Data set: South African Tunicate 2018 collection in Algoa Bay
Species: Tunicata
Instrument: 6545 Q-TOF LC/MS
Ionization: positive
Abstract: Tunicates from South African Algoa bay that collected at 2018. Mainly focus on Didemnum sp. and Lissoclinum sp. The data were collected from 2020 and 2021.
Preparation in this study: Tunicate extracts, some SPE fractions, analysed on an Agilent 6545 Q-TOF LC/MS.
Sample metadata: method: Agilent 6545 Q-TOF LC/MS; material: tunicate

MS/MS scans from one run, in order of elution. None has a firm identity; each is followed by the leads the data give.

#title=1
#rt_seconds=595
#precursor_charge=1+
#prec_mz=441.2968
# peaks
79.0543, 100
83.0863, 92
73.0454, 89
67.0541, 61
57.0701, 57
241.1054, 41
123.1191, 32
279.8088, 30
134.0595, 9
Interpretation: [M+Na]+ of C26H42O4; a weak lead is Diisononyl phthalate, CC(C)CCCCCCOC(=O)c1ccccc1C(=O)OCCCCCCC(C)C or something close to it. This ion alone may not settle the call. Confidence 0.56.
Fragment ions: 57.0701 C4H9+; 67.0541 C5H7+; 79.0543 C6H7+; 83.0863 C6H11+

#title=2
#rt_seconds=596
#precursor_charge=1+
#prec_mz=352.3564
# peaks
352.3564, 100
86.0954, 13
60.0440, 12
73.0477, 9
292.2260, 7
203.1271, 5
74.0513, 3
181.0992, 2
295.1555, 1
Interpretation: The ion is C23H46NO+. A better scan would help confirm this.

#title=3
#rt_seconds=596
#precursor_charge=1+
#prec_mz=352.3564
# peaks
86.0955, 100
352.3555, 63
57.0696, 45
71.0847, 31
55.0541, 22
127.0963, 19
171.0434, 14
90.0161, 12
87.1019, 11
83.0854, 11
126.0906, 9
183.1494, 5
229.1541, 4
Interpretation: Ion formula probably C23H46NO+. Confidence 0.57.
Fragment ions: 55.0541 C4H7+; 57.0696 C4H9+; 71.0847 C5H11+; 83.0854 C6H11+; 86.0955 C5H12N+; 126.0906 C7H12NO+; 352.3555 precursor

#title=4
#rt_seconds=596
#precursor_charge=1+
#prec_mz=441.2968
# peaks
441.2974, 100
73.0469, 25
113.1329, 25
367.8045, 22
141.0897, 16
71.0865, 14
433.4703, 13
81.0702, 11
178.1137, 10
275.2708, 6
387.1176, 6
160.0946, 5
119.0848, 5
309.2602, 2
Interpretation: The ion is C26H42NaO4+. This ion alone may not settle the call.

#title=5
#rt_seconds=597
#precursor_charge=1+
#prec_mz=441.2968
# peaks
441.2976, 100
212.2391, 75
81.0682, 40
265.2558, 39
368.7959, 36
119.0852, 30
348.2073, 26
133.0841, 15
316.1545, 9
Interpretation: Ion formula probably C26H42NaO4+.

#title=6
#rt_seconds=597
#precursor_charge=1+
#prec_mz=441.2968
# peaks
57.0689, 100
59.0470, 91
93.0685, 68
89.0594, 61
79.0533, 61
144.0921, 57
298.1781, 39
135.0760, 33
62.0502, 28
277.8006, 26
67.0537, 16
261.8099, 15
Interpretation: The ion is C26H42NaO4+. This ion alone may not settle the call.

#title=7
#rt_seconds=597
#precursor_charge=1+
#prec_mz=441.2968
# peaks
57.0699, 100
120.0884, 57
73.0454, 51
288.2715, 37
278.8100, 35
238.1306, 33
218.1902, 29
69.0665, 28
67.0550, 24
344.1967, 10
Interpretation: The ion is C26H42NaO4+. This ion alone may not settle the call. Much of the strong signal is not assigned to this ion.

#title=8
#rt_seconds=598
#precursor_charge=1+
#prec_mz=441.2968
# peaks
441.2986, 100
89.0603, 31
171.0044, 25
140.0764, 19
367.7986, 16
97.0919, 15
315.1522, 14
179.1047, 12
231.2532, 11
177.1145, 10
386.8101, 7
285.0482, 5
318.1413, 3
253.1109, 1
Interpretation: The ion is C26H42NaO4+. This ion alone may not settle the call.

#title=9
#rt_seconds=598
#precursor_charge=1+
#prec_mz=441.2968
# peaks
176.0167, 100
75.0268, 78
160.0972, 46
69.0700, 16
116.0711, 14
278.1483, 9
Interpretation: The ion is C26H42NaO4+. This ion alone may not settle the call. Much of the strong signal is not assigned to this ion.

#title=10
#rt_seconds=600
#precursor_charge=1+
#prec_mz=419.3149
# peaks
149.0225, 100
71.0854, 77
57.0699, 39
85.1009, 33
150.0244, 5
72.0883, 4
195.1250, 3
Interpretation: Formula candidates: C26H43O4+ (score 0.80, explains 67%). The first would be C26H42O4 as [M+H]+. Under C26H43O4+: fragment formulas: 149.0225 C8H5O3+, 85.1009 C6H13+, 71.0854 C5H11+, 57.0699 C4H9+. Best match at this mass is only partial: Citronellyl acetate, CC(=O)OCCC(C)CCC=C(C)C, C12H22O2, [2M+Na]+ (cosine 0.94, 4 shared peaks).

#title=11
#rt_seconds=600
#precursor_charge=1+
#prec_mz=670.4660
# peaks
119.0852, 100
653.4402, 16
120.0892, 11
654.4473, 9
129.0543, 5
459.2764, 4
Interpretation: Ion formula probably C40H64NO7+. Confidence 0.77.
Fragment ions: 119.0852 C9H11+; 129.0543 C6H9O3+; 653.4402 C40H61O7+ (NH3 lost)

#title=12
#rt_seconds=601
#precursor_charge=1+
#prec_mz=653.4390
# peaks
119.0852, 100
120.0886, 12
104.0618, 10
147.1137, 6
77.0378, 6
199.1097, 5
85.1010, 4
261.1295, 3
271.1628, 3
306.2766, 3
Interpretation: Ion formula probably C40H61O7+. This ion alone may not settle the call. Confidence 0.65.
Fragment ions: 77.0378 C6H5+; 85.1010 C6H13+; 104.0618 C8H8+•; 119.0852 C9H11+

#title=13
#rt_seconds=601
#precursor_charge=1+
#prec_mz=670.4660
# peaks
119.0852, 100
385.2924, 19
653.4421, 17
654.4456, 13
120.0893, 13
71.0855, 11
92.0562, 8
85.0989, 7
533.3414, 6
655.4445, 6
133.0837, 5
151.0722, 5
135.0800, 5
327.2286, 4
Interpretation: Ion formula probably C40H64NO7+. A better scan would help confirm this. Confidence 0.75.
Fragment ions: 71.0855 C5H11+; 119.0852 C9H11+; 135.0800 C9H11O+; 385.2924 C22H41O5+; 653.4421 C40H61O7+ (NH3 lost); 654.4456 C40H62O7+•

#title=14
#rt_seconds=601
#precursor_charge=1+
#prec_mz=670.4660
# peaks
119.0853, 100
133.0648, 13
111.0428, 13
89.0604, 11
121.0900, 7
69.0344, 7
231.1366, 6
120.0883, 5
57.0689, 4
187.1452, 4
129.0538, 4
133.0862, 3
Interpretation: Ion formula probably C40H64NO7+. A better scan would help confirm this. Confidence 0.75.
Fragment ions: 57.0689 C4H9+; 69.0344 C4H5O+; 119.0853 C9H11+; 133.0648 C9H9O+; 231.1366 C15H19O2+

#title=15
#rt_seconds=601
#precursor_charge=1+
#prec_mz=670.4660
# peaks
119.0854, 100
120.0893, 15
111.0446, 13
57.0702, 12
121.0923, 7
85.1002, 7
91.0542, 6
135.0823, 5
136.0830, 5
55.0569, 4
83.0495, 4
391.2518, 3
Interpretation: Ion formula probably C40H64NO7+. A better scan would help confirm this. Confidence 0.75.
Fragment ions: 57.0702 C4H9+; 85.1002 C6H13+; 91.0542 C7H7+; 111.0446 C6H7O2+; 119.0854 C9H11+

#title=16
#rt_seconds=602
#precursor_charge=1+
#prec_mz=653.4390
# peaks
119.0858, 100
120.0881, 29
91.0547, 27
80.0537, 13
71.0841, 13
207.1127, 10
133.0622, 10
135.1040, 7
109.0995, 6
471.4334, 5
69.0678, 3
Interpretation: Ion formula probably C40H61O7+. This ion alone may not settle the call. Confidence 0.66.
Fragment ions: 91.0547 C7H7+; 119.0858 C9H11+

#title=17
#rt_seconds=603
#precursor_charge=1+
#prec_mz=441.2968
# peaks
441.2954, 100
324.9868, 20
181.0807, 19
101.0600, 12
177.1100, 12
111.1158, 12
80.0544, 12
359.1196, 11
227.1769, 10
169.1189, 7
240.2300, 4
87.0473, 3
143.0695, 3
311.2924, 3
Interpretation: The ion is C26H42NaO4+. This ion alone may not settle the call.

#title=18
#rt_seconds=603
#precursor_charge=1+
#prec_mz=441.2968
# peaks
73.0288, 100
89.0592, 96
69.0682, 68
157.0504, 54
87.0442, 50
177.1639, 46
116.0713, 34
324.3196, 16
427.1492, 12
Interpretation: [M+Na]+ of C26H42O4; a weak lead is Diisononyl phthalate, CC(C)CCCCCCOC(=O)c1ccccc1C(=O)OCCCCCCC(C)C or something close to it. Class: Benzene and substituted derivatives. This ion alone may not settle the call. Confidence 0.54.
Fragment ions: 73.0288 C3H5O2+; 87.0442 C4H7O2+; 157.0504 C7H9O4+; 177.1639 C13H21+

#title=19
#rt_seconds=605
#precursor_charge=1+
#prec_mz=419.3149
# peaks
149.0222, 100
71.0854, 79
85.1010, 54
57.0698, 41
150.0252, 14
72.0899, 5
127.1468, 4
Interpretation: The ion is C26H43O4+. A better scan would help confirm this. Confidence 0.97.
Fragment ions: 57.0698 C4H9+; 71.0854 C5H11+; 85.1010 C6H13+

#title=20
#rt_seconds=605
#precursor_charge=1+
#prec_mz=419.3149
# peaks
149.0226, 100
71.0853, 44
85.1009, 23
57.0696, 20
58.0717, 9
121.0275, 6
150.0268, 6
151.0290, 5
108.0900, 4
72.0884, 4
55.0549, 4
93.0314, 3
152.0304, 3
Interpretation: Formula candidates: C26H43O4+ (score 0.80, explains 62%). The first would be C26H42O4 as [M+H]+. Under C26H43O4+: fragments: 149.0226 C8H5O3+, 121.0275 C7H5O2+, 85.1009 C6H13+, 71.0853 C5H11+, 57.0696 C4H9+. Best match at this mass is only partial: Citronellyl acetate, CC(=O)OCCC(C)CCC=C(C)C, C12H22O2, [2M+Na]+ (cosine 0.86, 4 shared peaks).

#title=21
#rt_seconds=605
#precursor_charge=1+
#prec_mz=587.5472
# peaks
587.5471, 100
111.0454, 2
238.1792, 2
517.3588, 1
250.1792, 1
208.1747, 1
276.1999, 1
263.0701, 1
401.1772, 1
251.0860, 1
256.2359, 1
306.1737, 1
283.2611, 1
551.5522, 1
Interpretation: The ion is C36H72N2NaO2+. This ion alone may not settle the call.

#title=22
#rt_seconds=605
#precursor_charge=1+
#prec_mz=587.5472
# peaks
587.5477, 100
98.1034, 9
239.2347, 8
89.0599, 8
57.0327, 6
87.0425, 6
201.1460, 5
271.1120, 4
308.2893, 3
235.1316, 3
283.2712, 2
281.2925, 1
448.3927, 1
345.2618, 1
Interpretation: The ion is C36H72N2NaO2+. This ion alone may not settle the call.

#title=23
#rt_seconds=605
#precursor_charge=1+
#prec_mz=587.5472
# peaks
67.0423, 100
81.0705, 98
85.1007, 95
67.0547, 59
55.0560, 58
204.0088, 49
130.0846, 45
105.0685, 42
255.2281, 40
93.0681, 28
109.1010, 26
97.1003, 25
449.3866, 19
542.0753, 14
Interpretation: [M+Na]+ of C36H72N2O2; a weak lead is N-[2-(hexadecanoylamino)ethyl]octadecanamide, CCCCCCCCCCCCCCCCCC(=O)NCCNC(=O)CCCCCCCCCCCCCCC or something close to it. This ion alone may not settle the call. Confidence 0.61.
Fragment ions: 67.0547 C5H7+; 81.0705 C6H9+; 85.1007 C6H13+; 97.1003 C7H13+; 109.1010 C8H13+

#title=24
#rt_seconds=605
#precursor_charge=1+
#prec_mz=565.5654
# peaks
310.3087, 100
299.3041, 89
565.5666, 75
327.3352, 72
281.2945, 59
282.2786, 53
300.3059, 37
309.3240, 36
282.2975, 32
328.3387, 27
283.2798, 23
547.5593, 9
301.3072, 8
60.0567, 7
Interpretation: [M+H]+ of C36H72N2O2; probably N-[2-(hexadecanoylamino)ethyl]octadecanamide, CCCCCCCCCCCCCCCCCC(=O)NCCNC(=O)CCCCCCCCCCCCCCC or a near isomer. Confidence 0.71.
Fragment ions: 281.2945 C18H37N2+; 282.2786 C18H36NO+; 299.3041 C18H39N2O+; 310.3087 C20H40NO+; 327.3352 C20H43N2O+; 565.5666 precursor
Structure candidates for C36H72N2O2 [M+H]+, most likely first: N-[2-(hexadecanoylamino)ethyl]octadecanamide, CCCCCCCCCCCCCCCCCC(=O)NCCNC(=O)CCCCCCCCCCCCCCC (0.71); other (0.29)

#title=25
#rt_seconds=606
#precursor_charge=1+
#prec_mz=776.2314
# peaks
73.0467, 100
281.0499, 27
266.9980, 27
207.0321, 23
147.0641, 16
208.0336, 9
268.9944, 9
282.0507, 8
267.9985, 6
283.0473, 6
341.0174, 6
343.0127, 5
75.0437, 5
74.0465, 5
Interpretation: Likely siloxane background ion. Confidence 0.95.

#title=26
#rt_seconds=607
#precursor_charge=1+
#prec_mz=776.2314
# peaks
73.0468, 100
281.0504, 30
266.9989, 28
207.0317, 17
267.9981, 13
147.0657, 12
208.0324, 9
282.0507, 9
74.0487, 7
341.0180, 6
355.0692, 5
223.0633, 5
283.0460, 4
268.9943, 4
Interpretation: Likely siloxane background ion. Confidence 0.95.

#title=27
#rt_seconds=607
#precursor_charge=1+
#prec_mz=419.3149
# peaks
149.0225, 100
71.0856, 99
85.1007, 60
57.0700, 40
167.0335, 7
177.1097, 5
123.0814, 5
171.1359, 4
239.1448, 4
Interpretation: Formula candidates: C26H43O4+ (score 0.86, explains 70%). The first would be C26H42O4 as [M+H]+. Under C26H43O4+: fragment formulas: 167.0335 C8H7O4+, 149.0225 C8H5O3+, 85.1007 C6H13+, 71.0856 C5H11+, 57.0700 C4H9+. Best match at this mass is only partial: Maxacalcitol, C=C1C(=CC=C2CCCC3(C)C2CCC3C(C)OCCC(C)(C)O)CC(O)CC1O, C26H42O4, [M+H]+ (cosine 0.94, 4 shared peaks).

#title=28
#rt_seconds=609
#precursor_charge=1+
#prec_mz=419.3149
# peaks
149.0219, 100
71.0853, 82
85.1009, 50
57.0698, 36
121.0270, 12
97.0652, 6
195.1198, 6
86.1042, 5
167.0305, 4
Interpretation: Small ions: 97.0652 C6H9O+, 85.1009 C6H13+, 71.0853 C5H11+, 57.0698 C4H9+. No formula scored well. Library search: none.

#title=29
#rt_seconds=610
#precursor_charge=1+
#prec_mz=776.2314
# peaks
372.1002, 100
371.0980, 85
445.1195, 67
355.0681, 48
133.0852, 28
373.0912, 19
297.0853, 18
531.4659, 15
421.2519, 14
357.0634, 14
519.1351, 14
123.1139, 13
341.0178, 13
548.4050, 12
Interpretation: Likely siloxane background ion. A better scan would help confirm this. Confidence 0.93.
